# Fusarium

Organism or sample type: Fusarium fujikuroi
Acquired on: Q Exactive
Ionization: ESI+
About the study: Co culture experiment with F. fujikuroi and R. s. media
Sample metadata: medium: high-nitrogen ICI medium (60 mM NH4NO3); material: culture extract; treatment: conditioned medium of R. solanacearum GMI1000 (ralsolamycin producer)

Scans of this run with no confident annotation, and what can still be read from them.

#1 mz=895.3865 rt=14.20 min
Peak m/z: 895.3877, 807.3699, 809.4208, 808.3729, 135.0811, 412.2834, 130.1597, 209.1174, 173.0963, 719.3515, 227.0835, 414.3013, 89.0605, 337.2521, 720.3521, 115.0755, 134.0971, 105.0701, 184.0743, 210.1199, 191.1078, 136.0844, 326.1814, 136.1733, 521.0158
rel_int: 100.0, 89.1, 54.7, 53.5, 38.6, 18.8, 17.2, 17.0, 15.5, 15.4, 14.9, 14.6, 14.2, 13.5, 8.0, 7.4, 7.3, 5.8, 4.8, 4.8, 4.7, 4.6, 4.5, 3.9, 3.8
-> Low-mass fragments fit 135.0811 C9H11O+, 134.0971 C9H12N+, 130.1597 C8H20N+, 115.0755 C6H11O2+, 105.0701 C8H9+, 89.0605 C4H9O2+. Commonly read as 89.0605 (polyethylene glycol unit), though other structures fit.

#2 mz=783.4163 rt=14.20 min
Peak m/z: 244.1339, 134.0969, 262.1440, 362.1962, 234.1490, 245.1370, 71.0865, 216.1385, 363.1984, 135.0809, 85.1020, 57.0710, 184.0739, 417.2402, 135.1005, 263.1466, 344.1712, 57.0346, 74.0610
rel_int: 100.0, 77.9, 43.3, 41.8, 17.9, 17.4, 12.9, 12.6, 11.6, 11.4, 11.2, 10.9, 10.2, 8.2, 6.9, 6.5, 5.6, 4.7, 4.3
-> Low-mass fragments fit 135.0809 C9H11O+, 134.0969 C9H12N+, 85.1020 C6H13+.

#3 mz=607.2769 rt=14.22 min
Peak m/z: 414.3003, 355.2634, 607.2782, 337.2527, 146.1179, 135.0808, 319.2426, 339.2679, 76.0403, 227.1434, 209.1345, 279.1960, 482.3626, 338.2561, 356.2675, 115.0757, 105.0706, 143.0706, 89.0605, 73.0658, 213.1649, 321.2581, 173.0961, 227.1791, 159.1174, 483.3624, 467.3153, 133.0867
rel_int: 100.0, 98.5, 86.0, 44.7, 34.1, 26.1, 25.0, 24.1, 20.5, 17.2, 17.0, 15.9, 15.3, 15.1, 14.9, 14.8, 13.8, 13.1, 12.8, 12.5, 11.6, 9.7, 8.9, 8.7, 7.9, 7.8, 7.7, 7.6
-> Low-mass fragments fit 159.1174 C12H15+, 146.1179 C7H16NO2+, 135.0808 C9H11O+, 133.0867 C6H13O3+, 115.0757 C6H11O2+, 105.0706 C8H9+, 89.0605 C4H9O2+.

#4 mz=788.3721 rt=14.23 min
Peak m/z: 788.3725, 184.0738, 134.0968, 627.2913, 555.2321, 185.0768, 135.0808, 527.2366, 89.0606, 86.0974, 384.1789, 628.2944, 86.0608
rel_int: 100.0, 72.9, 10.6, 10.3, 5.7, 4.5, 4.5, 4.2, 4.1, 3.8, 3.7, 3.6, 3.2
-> Low-mass fragments fit 135.0808 C9H11O+, 134.0968 C9H12N+, 89.0606 C4H9O2+, 86.0974 C5H12N+.

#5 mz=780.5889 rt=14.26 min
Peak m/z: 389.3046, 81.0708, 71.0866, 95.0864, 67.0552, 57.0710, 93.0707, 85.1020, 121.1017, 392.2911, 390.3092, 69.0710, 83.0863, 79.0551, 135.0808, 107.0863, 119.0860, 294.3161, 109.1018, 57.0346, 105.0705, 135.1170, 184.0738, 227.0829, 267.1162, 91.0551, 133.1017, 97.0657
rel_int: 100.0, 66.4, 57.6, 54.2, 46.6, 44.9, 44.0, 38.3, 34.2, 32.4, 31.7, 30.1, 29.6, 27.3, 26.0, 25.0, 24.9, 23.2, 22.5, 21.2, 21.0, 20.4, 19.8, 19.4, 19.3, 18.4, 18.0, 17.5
assignment: -, C6H9+, C5H11+, C7H11+, C5H7+, C4H9+, C7H9+, C6H13+, C9H13+, -, -, C5H9+, C6H11+, C6H7+, C9H11O+, C8H11+, C9H11+, C20H40N+, C8H13+, C3H5O+, C8H9+, C10H15+, C5H15NO4P+, -, C14H20O3P+, C7H7+, C10H13+, C6H9O+
-> The ion is C45H83NO7P+. Class: Glycerophospholipids.

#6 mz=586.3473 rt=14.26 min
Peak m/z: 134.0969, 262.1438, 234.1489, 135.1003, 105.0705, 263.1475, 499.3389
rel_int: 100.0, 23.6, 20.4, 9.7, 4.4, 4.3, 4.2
assignment: C9H12N+, C15H20NO3+, C14H20NO2+, -, C8H9+, -, -
-> Ion C32H48N3O7+, likely [M+NH4]+ of C32H44N2O7; structure open. This ion alone may not settle the call.

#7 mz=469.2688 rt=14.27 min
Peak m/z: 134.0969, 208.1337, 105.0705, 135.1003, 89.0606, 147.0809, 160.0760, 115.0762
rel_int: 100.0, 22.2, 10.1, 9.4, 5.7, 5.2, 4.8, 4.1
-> Low-mass fragments fit 134.0969 C9H12N+, 105.0705 C8H9+, 89.0606 C4H9O2+.

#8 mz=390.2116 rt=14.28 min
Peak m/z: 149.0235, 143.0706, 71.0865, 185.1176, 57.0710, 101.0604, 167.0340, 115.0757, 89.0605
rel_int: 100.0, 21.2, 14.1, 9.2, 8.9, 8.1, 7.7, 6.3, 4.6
assignment: C8H5O3+, -, C5H11+, C10H17O3+, C4H9+, C5H9O2+, C8H7O4+, C6H11O2+, C4H9O2+
-> Ion C18H32NO8+, likely [M+NH4]+ of C18H28O8; structure open.

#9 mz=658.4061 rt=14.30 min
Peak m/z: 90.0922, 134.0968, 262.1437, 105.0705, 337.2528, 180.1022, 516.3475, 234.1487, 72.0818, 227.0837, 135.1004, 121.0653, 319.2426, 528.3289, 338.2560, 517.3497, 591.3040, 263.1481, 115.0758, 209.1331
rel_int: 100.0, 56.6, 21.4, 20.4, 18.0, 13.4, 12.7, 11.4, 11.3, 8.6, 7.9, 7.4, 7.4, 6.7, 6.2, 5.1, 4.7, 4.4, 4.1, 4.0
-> Candidate ion formulas, none certain: C36H56N3O8+, score 0.15. Low-mass fragments fit 134.0968 C9H12N+, 121.0653 C8H9O+, 105.0705 C8H9+, 90.0922 C4H12NO+.

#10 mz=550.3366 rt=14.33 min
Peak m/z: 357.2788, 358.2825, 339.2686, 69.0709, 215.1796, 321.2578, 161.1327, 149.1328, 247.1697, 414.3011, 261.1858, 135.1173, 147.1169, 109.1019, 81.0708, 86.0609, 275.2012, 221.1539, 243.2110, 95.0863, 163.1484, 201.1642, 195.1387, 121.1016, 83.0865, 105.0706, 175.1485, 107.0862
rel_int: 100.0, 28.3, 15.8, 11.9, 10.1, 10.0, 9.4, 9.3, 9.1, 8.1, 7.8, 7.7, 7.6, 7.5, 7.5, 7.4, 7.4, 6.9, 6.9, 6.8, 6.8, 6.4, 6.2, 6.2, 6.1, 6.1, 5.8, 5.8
assignment: C24H37O2+, -, C24H35O+, C5H9+, C16H23+, C24H33+, C12H17+, C11H17+, C16H23O2+, C26H40NO3+, C17H25O2+, C10H15+, C11H15+, C8H13+, C6H9+, C4H8NO+, C18H27O2+, C14H21O2+, C18H27+, C7H11+, C12H19+, C15H21+, C12H19O2+, C9H13+, C6H11+, C8H9+, C13H19+, C8H11+
-> Best ion formula, uncertain: C30H48NO8+.

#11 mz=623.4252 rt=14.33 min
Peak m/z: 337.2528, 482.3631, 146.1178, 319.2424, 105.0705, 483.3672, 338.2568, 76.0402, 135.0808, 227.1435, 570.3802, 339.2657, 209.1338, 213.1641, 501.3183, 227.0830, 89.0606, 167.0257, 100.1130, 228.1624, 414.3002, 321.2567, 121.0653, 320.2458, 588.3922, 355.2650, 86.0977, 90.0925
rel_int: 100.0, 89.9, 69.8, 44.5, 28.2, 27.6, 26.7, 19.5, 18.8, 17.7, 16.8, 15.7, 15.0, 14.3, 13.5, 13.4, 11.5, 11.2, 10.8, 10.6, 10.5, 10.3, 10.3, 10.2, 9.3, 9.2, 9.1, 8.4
assignment: C24H33O+, C31H48NO3+, C7H16NO2+, C24H31+, C8H9+, -, -, C2H6NO2+, C9H11O+, C16H19O+, C34H52NO6+ (2 H2O + NH3 lost), C19H35N2O3+, C16H17+, C16H21+, C25H45N2O8+, C13H11N2O2+, -, -, C6H14N+, C15H20N2+•, C26H40NO3+, -, C8H9O+, -, C34H54NO7+ (H2O + NH3 lost), C24H35O2+, -, C4H12NO+
-> Best ion formula, uncertain: C34H59N2O8+. Class: Steroids and steroid derivatives.

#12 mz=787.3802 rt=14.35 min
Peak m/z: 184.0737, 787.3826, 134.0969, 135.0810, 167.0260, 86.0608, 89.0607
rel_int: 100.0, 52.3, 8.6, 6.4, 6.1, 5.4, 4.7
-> Low-mass fragments fit 135.0810 C9H11O+, 134.0969 C9H12N+, 86.0608 C4H8NO+.

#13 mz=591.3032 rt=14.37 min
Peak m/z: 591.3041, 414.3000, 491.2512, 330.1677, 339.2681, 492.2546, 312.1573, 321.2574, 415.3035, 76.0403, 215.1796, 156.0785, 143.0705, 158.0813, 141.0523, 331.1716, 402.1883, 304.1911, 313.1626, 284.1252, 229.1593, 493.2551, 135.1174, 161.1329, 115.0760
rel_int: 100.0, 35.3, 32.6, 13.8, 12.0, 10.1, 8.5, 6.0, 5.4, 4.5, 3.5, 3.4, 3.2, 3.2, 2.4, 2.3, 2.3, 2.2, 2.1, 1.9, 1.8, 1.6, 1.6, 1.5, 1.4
assignment: precursor, -, C27H36N2NaO5+, C17H25NNaO4+, -, -, C17H23NNaO3+, -, -, C2H6NO2+, C16H23+, C9H11NNa+, -, C7H12NO3+, C5H10NaO3+, -, C20H29NNaO6+, C18H26NO3+, -, -, C16H21O+, -, C10H15+, C12H17+, C6H11O2+
-> Ion C32H44N2NaO7+, likely [M+Na]+ of C32H44N2O7; structure open.

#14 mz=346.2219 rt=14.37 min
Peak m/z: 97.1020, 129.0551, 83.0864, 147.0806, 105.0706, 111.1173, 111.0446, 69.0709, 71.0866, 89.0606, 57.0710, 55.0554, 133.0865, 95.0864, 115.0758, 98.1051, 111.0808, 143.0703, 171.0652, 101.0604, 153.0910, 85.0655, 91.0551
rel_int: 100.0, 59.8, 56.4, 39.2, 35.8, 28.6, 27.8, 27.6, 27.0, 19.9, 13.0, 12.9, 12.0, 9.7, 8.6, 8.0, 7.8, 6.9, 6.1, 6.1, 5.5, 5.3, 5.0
assignment: C7H13+, C6H9O3+, C6H11+, C10H11O+, C8H9+, C8H15+, C6H7O2+, C5H9+, C5H11+, C4H9O2+, C4H9+, C4H7+, C6H13O3+, C7H11+, C6H11O2+, -, C7H11O+, -, C8H11O4+, C5H9O2+, C9H13O2+, C5H9O+, C7H7+
-> Ion C17H32NO6+, likely [M+NH4]+ of C17H28O6; structure open.

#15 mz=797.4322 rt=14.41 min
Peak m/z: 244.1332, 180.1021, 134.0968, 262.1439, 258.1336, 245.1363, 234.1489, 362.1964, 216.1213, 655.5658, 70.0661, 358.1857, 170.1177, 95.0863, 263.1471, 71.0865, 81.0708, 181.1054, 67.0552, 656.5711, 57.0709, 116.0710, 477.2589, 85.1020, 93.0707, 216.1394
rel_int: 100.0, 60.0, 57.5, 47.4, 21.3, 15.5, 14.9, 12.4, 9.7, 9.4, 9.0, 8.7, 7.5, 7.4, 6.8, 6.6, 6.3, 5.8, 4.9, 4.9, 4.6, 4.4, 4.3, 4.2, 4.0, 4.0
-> Low-mass fragments fit 134.0968 C9H12N+, 95.0863 C7H11+, 81.0708 C6H9+.
